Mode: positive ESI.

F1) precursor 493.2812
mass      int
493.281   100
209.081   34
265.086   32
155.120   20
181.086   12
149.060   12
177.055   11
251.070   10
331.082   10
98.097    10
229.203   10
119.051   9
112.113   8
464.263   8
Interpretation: [M+H]+ of C28H36N4O4; a weak lead is O=C1C2c3cc(ccc3OC2c2ccc(O)cc2)C2CC(O)=NCCCN1CCCCNCCCN2 or something close to it. This scan alone may not settle the call. Retention 2.9 min.
Fragment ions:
  98.097: C6H12N+
  149.060: C9H9O2+
  177.055: C10H9O3+
  181.086: C10H13O3+
  209.081: C11H13O4+
  229.203: C11H25N4O+
  251.070: C16H11O3+
  265.086: C17H13O3+
  493.281: C28H37N4O4+ precursor
Ranked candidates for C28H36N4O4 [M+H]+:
  28% O=C1C2c3cc(ccc3OC2c2ccc(O)cc2)C2CC(O)=NCCCN1CCCCNCCCN2
  8% O=C1CC2NCCCNCCCCN(CCCN1)C(=O)C=Cc1ccc(O)c(c1)Oc1ccc2cc1
  4% O=C1CC2NCCCNCCCCN(CCCN1)C(=O)C1c3c(cccc32)OC1c1ccc(O)cc1
  60% not listed

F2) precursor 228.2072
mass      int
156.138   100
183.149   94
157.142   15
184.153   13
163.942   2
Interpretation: Tentative composition C12H26N3O+. This scan alone may not settle the call. Retention 2.9 min.
Fragment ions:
  156.138: C9H18NO+ (C3H8N2 lost)
  183.149: C10H19N2O+ (C2H7N lost)

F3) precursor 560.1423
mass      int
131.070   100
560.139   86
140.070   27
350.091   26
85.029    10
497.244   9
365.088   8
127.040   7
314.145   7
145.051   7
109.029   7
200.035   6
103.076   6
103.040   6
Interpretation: By mass alone: 131.070 C6H11O3+, 109.029 C6H5O2+, 103.076 C5H11O2+, 103.040 C4H7O3+, 85.029 C4H5O2+. Retention 2.9 min.

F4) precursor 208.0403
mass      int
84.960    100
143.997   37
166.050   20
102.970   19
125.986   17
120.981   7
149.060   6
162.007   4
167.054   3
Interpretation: Reads as calcium adduct ion (CaC7H10N3O2+). This scan alone may not settle the call. Retention 2.9 min.

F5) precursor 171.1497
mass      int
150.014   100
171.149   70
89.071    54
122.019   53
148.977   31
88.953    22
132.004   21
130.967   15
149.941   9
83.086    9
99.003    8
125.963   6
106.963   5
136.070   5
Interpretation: Tentative composition C9H19N2O+. The call may need more than this one scan. Much of the strong signal is not assigned to this ion. Retention 2.9 min.

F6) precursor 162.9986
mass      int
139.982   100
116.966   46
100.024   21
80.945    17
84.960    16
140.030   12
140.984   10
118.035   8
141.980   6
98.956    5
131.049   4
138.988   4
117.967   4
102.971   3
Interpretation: Reads as inorganic or metal-containing ion. Retention 2.9 min.

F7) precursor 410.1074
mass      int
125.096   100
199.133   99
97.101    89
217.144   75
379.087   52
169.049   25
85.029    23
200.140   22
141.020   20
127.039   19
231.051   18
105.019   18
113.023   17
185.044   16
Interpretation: By mass alone: 127.039 C6H7O3+, 125.096 C8H13O+, 113.023 C5H5O3+, 97.101 C7H13+. Retention 2.9 min.

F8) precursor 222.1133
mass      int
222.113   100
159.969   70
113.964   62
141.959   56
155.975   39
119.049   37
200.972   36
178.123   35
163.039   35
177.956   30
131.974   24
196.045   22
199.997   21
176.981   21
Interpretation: The ion is C12H16NO3+. This scan alone may not settle the call. Much of the strong signal is not assigned to this ion. Retention 2.9 min.

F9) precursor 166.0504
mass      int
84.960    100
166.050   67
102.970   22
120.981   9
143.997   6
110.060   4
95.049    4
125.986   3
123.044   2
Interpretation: Reads as calcium adduct ion (CaC2H12N3O3+). Retention 2.9 min.

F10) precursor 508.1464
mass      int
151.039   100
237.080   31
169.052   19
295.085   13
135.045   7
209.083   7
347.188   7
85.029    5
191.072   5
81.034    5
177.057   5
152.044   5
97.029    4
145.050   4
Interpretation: C23H26NO12+; most likely C23H25NO12 as [M+H]+. No structure assigned. Retention 3.0 min.
Fragment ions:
  81.034: C5H5O+
  85.029: C4H5O2+
  97.029: C5H5O2+
  145.050: C6H9O4+
  151.039: C8H7O3+
  169.052: C11H7NO+•
  237.080: C15H11NO2+•
  295.085: C17H13NO4+•
Ranked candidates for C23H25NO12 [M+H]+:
  9% COc1cc(C(=O)OCC2OC(Oc3ccccc3C(=O)NCC(=O)O)C(O)C(O)C2O)ccc1O (in silico)
  4% COc1cc(C(=O)OCC2OC(Oc3cccc(C(=O)NCC(=O)O)c3)C(O)C(O)C2O)ccc1O (in silico)
  87% not listed

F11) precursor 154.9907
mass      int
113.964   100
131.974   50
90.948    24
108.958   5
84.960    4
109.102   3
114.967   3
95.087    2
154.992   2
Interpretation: Reads as inorganic or metal-containing ion. Retention 3.0 min.

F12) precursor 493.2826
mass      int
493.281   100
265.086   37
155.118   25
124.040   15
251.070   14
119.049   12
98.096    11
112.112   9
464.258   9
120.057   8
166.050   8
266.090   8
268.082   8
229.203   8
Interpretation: [M+H]+ of C28H36N4O4; a weak lead is O=C1C2c3cc(ccc3OC2c2ccc(O)cc2)C2CC(O)=NCCCN1CCCCNCCCN2 or something close to it. This scan alone may not settle the call. Retention 3.0 min.
Fragment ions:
  98.096: C6H12N+
  112.112: C7H14N+
  119.049: C8H7O+
  120.057: C8H8O+•
  124.040: C6H6NO2+
  155.118: C8H15N2O+
  166.050: C8H8NO3+
  229.203: C11H25N4O+
  251.070: C16H11O3+
  265.086: C17H13O3+
  493.281: C28H37N4O4+ precursor
Ranked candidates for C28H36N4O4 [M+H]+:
  30% O=C1C2c3cc(ccc3OC2c2ccc(O)cc2)C2CC(O)=NCCCN1CCCCNCCCN2
  7% O=C1CC2NCCCCNCCCN(CCCN1)C(=O)C1c3cc2ccc3OC1c1ccc(O)cc1
  6% O=C1CC2NCCCNCCCCN(CCCN1)C(=O)C=Cc1ccc(O)c(c1)Oc1ccc2cc1
  5% O=C1CC2NCCCNCCCCN(CCCN1)C(=O)C1c3c(cccc32)OC1c1ccc(O)cc1
  52% not listed

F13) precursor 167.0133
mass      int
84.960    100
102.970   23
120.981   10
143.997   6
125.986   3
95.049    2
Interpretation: Reads as inorganic or metal-containing ion. Retention 3.0 min.

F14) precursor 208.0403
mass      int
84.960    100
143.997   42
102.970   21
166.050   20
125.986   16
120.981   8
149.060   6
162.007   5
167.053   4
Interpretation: Reads as calcium adduct ion (CaC7H10N3O2+). This scan alone may not settle the call. Retention 3.0 min.

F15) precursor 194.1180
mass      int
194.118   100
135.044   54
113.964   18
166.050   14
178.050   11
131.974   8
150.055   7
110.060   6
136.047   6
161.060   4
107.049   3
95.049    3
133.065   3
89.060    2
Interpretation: C11H16NO2+; most likely C11H15NO2 as [M+H]+. No structure assigned. Retention 3.0 min.
Fragment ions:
  95.049: C6H7O+ (C5H9NO lost)
  107.049: C7H7O+ (C4H9NO lost)
  110.060: C6H8NO+ (C5H8O lost)
  133.065: C9H9O+ (C2H7NO lost)
  135.044: C8H7O2+ (C3H9N lost)
  150.055: C8H8NO2+ (C3H8 lost)
  194.118: C11H16NO2+ precursor

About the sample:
Sample origin: Zea mays
MS platform: Q-Exactive
Preparation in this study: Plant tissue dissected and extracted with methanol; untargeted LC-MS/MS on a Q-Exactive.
Extract: methanol
Treatment: untreated control
Material: corn plant tissue
Data set: Corn-Bacillus Interaction V
Accession: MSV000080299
